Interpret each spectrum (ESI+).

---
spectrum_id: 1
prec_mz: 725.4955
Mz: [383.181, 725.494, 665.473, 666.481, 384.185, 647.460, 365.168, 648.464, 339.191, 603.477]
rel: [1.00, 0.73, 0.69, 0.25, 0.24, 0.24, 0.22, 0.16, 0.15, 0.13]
ion: ["C21H28NaO5+", "precursor", "C40H66NaO6+ (loss of C2H4O2)", null, null, "C40H64NaO5+ (loss of C2H6O3)", null, null, "C20H28NaO3+", "C41H63O3+ (loss of CH7NaO5)"]
-> Tentative composition C42H70NaO8+. Retention 613 s.

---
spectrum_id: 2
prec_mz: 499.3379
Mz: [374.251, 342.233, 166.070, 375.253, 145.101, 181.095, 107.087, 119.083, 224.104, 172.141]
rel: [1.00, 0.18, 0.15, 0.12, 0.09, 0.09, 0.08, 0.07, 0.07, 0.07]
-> Low-mass fragments fit 145.101 C11H13+. Formula: undetermined. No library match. Retention 478 s.

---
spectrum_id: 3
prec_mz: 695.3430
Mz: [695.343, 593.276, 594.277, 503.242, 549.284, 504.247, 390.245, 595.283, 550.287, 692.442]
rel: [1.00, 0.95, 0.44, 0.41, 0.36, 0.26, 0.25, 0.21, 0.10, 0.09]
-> Precursor loses C6H10O4 to 549.284. Formula: undetermined. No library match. Retention 603 s.

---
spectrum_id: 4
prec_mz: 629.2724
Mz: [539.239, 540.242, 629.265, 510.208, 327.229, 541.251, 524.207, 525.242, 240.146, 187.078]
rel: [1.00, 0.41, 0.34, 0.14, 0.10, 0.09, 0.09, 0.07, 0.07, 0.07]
ion: ["C33H32N4NaO2+ (loss of C3H6O3)", null, "precursor", "C29H31N2NaO5+•", null, null, null, null, "C13H19N3Na+", null]
-> Ion C36H38N4NaO5+, likely [M+Na]+ of C36H38N4O5; structure open. Retention 503 s.

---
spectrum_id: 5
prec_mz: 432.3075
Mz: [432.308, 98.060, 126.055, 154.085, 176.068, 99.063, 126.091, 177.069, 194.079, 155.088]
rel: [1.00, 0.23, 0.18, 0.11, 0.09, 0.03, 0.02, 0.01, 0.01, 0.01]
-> Low-mass fragments fit 126.055 C6H8NO2+, 98.060 C5H8NO+. Formula: undetermined. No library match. Retention 571 s.

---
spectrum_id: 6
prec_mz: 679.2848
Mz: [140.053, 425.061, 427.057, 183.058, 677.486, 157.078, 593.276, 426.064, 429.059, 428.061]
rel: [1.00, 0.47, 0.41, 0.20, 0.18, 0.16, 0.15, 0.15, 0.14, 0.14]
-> Formula: undetermined. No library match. Retention 602 s.

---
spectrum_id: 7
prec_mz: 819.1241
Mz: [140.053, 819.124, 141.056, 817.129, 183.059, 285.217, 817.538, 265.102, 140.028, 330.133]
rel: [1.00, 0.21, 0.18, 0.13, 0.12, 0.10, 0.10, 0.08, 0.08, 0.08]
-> Formula: undetermined. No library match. Retention 587 s.

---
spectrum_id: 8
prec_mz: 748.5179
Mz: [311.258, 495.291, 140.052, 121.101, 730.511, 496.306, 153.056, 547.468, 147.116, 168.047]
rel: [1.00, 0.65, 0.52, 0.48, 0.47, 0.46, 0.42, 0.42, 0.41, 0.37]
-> Low-mass fragments fit 147.116 C11H15+, 121.101 C9H13+. Formula: undetermined. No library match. Retention 632 s.

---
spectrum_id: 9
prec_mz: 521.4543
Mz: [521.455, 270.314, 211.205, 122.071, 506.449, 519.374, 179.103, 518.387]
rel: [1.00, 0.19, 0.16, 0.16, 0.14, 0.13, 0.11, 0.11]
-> Tentative composition C33H61O4+. This ion alone may not settle the call. Retention 630 s.

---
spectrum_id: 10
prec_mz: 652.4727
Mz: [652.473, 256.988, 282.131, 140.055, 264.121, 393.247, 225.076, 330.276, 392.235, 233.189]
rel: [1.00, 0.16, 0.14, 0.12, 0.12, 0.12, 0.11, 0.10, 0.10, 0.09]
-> Formula: undetermined. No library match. Retention 660 s.

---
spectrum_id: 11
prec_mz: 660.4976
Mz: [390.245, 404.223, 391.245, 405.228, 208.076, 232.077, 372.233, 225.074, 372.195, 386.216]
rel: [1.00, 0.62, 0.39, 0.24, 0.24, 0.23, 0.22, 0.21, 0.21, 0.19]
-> Formula: undetermined. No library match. Retention 655 s.

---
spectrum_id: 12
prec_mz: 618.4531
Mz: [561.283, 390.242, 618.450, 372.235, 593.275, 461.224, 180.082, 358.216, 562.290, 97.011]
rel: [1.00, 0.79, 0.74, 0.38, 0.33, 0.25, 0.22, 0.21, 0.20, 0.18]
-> Formula: undetermined. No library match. Retention 574 s.

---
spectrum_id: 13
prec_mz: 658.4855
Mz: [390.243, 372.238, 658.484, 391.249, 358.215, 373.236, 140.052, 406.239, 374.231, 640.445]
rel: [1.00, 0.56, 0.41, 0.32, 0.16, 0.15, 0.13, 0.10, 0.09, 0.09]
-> Formula: undetermined. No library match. Retention 623 s.

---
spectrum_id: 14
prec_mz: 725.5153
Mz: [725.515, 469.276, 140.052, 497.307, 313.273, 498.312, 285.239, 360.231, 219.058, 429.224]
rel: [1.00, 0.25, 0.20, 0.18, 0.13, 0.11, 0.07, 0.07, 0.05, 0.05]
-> Formula: undetermined. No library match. Retention 661 s.

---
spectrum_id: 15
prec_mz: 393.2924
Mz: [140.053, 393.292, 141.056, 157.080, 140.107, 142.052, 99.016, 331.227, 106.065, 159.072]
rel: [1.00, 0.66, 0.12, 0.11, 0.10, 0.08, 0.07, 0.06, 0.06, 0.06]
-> Low-mass fragments fit 140.107 C8H14NO+, 106.065 C7H8N+. Formula: undetermined. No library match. Retention 490 s.

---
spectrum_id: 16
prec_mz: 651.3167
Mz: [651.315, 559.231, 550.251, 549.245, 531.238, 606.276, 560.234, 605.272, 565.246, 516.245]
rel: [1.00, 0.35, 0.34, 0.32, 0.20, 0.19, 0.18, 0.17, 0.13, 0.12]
ion: ["precursor", "C36H33NO5+•", null, null, "C33H31N4O3+ (loss of C5H12O3)", null, null, "C36H37N4O5+ (loss of C2H6O)", null, "C30H34N3O5+ (loss of C8H9NO)"]
-> Tentative composition C38H43N4O6+. Retention 523 s.

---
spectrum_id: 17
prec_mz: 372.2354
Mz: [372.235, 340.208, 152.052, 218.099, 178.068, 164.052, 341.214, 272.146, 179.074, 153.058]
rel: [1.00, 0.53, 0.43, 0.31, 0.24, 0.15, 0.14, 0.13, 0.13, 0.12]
ion: ["precursor", "C22H30NS+ (loss of CH4O)", "C8H10NS+", "C13H16NS+ (loss of C10H18O)", "C10H12NS+ (loss of C13H22O)", "C9H10NS+", null, "C17H22NS+ (loss of C6H12O)", null, null]
-> Ion C23H34NOS+, likely [M+H]+ of C23H33NOS; structure open. Class: Azoles. Retention 511 s.
Structure candidates for C23H33NOS [M+H]+, most likely first: C=CCC(CCC(C)=CC=CCCC=Cc1csc(C2CC2C)n1)OC, p=0.44; C=CCC(CCC(C)=CC=CCCC=Cc1nc(C2CC2C)cs1)OC, p=0.10; none of these, p=0.46

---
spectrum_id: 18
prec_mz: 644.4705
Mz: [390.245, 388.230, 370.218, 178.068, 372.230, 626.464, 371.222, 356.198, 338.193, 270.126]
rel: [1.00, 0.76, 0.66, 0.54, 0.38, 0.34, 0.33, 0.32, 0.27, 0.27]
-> Formula: undetermined. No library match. Retention 674 s.

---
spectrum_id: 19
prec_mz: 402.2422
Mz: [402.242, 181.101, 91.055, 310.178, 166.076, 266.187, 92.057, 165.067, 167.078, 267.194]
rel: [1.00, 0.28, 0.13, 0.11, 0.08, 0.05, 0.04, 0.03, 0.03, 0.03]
ion: ["precursor", "C14H13+", "C7H7+", "C20H24NO2+ (loss of C7H8)", "C13H10+•", null, null, null, null, null]
-> Ion C27H32NO2+, likely [M+H]+ of C27H31NO2; structure open. Retention 514 s.
Structure candidates for C27H31NO2 [M+H]+, most likely first: benzyl 6-(dibenzylamino)hexanoate, O=C(CCCCCN(Cc1ccccc1)Cc1ccccc1)OCc1ccccc1, p=0.06; benzyl (2S)-2-(dibenzylamino)-4-methylpentanoate, CC(C)CC(C(=O)OCc1ccccc1)N(Cc1ccccc1)Cc1ccccc1, p=0.04; none of these, p=0.90

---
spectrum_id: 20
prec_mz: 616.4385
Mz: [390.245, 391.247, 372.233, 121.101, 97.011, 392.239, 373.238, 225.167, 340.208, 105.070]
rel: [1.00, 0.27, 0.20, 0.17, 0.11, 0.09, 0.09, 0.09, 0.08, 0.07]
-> Low-mass fragments fit 121.101 C9H13+, 105.070 C8H9+. Formula: undetermined. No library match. Retention 568 s.

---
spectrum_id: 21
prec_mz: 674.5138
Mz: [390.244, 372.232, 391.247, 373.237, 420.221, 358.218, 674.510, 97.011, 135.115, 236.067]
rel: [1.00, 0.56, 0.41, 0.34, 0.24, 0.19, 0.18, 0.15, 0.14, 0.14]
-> Formula: undetermined. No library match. Retention 673 s.

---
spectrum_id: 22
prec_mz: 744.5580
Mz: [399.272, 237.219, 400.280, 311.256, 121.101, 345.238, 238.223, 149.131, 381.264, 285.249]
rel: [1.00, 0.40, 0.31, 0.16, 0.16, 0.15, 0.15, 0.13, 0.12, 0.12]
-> Low-mass fragments fit 121.101 C9H13+. Formula: undetermined. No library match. Retention 619 s.

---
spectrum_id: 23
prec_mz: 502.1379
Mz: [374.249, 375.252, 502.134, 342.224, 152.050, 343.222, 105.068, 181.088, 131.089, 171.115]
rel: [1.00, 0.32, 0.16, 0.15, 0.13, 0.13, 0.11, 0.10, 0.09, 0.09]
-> Low-mass fragments fit 152.050 C11H6N+. Formula: undetermined. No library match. Retention 477 s.

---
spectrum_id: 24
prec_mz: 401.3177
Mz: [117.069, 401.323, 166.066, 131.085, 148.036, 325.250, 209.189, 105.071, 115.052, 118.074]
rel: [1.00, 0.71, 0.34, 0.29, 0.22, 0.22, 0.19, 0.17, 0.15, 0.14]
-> Low-mass fragments fit 131.085 C10H11+, 117.069 C9H9+. Formula: undetermined. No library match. Retention 448 s.

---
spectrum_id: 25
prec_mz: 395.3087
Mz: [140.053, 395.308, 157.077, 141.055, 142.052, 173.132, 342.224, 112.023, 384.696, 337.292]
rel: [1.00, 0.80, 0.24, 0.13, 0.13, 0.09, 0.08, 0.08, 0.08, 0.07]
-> Low-mass fragments fit 173.132 C13H17+. Formula: undetermined. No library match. Retention 531 s.

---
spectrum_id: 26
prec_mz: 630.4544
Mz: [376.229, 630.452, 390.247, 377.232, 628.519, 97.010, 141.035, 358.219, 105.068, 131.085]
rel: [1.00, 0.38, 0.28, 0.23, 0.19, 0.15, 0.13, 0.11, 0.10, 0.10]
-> Low-mass fragments fit 131.085 C10H11+. Formula: undetermined. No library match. Retention 602 s.

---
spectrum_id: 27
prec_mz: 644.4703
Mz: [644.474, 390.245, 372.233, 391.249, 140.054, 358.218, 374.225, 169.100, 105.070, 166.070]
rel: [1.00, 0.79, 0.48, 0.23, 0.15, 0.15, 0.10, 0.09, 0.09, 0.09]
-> Low-mass fragments fit 169.100 C13H13+. Formula: undetermined. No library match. Retention 582 s.

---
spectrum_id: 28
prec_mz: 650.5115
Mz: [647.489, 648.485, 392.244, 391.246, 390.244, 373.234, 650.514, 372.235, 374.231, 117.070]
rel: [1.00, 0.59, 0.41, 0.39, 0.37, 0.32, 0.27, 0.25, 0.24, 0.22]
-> Tentative composition C35H73NO7P+. Retention 622 s.

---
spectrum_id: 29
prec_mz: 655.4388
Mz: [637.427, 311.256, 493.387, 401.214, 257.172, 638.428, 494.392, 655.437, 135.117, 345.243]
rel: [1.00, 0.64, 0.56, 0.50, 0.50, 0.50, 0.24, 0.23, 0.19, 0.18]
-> Precursor loses H2O to 637.427, C6H10O5 to 493.387. Low-mass fragments fit 135.117 C10H15+. Formula: undetermined. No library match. Retention 529 s.

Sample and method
Organism: Alcyonacea (coral)
Mass spectrometer: maXis 4G
Preparation in this study: Extracts analysed on a maXis 4G Q-TOF mass spectrometer.
Run details: material: coral extract; method: maXis 4G, LC-MS/MS
Dataset: SIO coral
